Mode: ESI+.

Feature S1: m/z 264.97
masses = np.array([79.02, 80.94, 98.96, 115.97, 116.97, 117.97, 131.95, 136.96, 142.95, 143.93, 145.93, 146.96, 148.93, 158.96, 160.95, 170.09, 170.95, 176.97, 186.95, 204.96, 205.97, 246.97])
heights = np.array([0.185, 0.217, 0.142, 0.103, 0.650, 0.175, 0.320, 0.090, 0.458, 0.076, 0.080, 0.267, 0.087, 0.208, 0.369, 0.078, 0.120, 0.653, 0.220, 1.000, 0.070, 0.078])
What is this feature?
Reads as inorganic or metal-containing ion. (p = 0.80). Retention 0.8 min.

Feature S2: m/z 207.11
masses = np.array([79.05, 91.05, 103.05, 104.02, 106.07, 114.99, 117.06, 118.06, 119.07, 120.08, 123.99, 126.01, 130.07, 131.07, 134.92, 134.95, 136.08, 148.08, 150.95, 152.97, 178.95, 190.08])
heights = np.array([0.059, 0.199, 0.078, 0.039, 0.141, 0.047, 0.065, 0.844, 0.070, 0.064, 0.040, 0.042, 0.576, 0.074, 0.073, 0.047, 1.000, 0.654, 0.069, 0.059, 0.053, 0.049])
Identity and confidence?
C11H15N2O2+; most likely C11H14N2O2 as [M+H]+. No structure assigned. (p = 0.80). Retention 1.8 min.

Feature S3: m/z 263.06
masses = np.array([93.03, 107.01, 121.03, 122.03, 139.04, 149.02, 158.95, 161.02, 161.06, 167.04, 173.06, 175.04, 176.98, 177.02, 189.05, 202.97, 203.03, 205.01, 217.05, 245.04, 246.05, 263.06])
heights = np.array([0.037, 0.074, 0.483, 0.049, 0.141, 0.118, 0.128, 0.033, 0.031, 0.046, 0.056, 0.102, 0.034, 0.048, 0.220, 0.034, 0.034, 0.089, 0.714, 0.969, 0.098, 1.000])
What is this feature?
C13H11O6+; most likely C13H10O6 as [M+H]+. No structure assigned. (p = 0.73). Retention 2.2 min.
Structure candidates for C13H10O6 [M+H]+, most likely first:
  Taeniolin, Cc1cc(=O)c2c(O)c3c(cc2o1)C(O)COC3=O: 0.39
  CC1=CC(=O)C(=Cc2c(O)cc(C)oc2=O)C(=O)O1: 0.06
  Erubescenschromone A, CC1=CC(=O)C2(COc3cc(O)c(O)cc3C2=O)O1: 0.04
  other: 0.51

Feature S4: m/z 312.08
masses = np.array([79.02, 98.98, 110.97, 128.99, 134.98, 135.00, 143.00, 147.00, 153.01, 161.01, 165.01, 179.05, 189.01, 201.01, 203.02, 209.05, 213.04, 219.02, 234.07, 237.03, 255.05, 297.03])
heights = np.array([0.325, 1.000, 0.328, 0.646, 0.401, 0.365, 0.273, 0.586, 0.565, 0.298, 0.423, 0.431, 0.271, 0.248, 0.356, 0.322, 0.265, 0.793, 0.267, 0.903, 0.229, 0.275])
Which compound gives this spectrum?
Ion formula probably C15H15NNaO5+. This ion alone may not settle the call. Retention 2.3 min.

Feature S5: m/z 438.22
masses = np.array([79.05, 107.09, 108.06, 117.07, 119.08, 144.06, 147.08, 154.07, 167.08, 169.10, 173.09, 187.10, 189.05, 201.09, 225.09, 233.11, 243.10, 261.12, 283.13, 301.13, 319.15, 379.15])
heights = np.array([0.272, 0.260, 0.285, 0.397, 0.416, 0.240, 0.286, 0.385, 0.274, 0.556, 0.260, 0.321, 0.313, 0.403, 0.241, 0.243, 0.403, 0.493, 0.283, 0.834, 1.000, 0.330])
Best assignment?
Ion formula probably C22H32NO8+. Retention 3.2 min.

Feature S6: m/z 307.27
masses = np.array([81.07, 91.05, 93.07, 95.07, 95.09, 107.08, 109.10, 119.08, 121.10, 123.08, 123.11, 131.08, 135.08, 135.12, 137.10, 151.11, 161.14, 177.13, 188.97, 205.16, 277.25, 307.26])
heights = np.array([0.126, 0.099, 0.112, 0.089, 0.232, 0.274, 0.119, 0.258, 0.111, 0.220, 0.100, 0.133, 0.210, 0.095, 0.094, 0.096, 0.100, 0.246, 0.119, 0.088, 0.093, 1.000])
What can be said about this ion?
Ion formula probably C20H35O2+. Retention 3.8 min.

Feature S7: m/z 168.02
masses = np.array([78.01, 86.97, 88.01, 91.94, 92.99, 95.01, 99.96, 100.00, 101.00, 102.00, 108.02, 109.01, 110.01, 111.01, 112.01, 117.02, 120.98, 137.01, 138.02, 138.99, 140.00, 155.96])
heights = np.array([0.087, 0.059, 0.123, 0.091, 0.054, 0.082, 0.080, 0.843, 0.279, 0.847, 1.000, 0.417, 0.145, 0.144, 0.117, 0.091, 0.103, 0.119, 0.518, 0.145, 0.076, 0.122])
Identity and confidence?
Likely magnesium adduct ion: MgC5H8N2OS+. (p = 0.67). Retention 3.9 min.

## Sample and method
Acquired on: Maxis II HD Bruker q-TOF
Study design: A library of pure natural product standards isolated from various species was analyzed by untargeted LC-MS/MS in positive ion mode to build spectral libraries. of 96-well plates were pooled by column, and blank runs are included.
Run type: standard
Dataset: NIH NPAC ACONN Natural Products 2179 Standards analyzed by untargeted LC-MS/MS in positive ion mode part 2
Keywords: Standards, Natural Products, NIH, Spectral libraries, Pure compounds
